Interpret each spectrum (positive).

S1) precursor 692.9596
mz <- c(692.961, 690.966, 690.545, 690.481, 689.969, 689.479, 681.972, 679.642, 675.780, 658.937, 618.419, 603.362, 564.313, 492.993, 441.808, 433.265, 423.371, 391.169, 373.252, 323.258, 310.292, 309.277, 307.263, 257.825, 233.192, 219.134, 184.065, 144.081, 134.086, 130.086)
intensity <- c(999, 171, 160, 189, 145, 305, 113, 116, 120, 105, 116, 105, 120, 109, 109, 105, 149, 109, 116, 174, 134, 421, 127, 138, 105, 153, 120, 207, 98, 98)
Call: Fragments with one fitting formula: 144.081 C10H10N+, 130.086 C6H12NO2+. Eluted at 542 s.

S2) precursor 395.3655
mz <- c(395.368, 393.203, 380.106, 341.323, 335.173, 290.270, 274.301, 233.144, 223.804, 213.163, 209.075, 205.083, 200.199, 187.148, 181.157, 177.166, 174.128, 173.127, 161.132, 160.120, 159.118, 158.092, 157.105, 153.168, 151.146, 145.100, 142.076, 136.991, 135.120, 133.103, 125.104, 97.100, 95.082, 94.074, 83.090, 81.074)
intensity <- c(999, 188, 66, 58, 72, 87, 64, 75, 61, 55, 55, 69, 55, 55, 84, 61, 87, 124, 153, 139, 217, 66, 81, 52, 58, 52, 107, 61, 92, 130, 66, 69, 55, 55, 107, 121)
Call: The ion is C29H47+. A better scan would help confirm this. Eluted at 545 s.

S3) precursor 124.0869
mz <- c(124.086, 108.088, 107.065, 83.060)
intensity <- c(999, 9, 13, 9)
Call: Best ion formula, uncertain: C6H10N3+. Eluted at 560 s.
